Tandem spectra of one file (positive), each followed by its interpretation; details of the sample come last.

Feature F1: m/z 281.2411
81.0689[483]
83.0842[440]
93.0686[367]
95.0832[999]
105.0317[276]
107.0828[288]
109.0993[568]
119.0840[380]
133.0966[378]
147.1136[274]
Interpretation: Unknown. tR 366 s.

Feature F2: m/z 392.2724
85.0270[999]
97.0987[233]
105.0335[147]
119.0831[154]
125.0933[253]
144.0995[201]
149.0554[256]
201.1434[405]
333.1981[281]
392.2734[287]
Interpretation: Losses from the precursor: C3H9N to 333.1981. tR 365 s.

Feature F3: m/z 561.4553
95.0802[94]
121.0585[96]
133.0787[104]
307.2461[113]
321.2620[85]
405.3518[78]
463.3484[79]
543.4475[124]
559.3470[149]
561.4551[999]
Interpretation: Losses from the precursor: H2O to 543.4475. tR 411 s.

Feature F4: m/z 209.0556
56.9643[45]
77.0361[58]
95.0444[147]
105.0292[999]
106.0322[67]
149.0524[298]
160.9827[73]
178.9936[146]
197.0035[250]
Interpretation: Possibly a dimer of the ion at 105.0292. Tentative formulas, best first: C9H9N2O4+ 0.56. Top candidate: [M+H]+ of C9H8N2O4. tR 397 s.

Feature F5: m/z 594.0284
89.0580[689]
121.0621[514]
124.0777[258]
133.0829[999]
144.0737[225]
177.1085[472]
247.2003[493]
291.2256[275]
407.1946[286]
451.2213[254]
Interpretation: Low-mass fragments fit 124.0777 C7H10NO+, 89.0580 C4H9O2+. Commonly read as 89.0580 (polyethylene glycol unit), though other structures fit. tR 414 s.

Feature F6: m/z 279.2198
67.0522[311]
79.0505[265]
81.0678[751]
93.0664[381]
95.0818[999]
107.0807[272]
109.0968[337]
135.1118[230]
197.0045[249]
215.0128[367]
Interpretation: Not annotated. tR 394 s.

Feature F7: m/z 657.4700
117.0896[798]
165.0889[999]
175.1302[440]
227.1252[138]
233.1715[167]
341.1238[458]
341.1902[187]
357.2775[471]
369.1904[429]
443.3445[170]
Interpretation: Ion formula probably C40H65O7+. Much of the strong signal is not assigned to this ion. tR 357 s.

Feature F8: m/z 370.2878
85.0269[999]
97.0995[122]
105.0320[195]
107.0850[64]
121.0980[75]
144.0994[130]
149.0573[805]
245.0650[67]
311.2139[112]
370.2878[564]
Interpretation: Losses from the precursor: C3H9N to 311.2139. Low-mass fragments fit 97.0995 C7H13+. tR 364 s.

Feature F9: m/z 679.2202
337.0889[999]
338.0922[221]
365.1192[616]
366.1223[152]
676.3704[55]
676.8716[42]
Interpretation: Tentative formulas, best first: C32H39O16+ 0.30; C30H40NaO16+ 0.20; C25H44O19P+ 0.13. tR 398 s.

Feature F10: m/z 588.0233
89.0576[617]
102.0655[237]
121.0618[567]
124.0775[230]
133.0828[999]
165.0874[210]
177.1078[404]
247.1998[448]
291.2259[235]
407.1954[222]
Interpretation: Low-mass fragments fit 124.0775 C7H10NO+. tR 414 s.

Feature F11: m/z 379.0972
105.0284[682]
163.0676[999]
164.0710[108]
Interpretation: Tentative formulas, best first: C17H19N2O6S+ 0.22. tR 400 s.

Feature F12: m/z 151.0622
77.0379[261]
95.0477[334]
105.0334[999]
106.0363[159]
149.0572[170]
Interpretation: C6H7N4O+; most likely C6H6N4O as [M+H]+. No structure assigned. This scan alone may not settle the call. Estimated probability 0.84. tR 362 s.

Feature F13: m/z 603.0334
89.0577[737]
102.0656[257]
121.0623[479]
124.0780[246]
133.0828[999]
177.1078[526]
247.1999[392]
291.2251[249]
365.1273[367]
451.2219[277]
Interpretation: Not annotated. tR 414 s.

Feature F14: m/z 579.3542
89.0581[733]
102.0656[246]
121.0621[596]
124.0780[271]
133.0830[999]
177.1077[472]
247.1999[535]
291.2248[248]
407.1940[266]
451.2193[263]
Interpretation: Low-mass fragments fit 89.0581 C4H9O2+. Commonly read as 89.0581 (polyethylene glycol unit), though other structures fit. tR 415 s.

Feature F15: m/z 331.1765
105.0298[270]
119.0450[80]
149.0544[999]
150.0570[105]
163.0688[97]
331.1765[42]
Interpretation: Tentative formulas, best first: C15H28N2O4P+ 0.10. tR 386 s.

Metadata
Organism: Homo sapiens
Acquired on: maXis
Study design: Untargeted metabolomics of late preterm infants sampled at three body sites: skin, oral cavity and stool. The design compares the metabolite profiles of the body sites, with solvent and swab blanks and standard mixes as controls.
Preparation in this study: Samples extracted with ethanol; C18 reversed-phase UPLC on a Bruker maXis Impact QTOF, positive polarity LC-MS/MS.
Clinical group: healthy late preterm infant
Material: feces
Method: C18 RP-UPLC maXis Impact positive mode
Keywords: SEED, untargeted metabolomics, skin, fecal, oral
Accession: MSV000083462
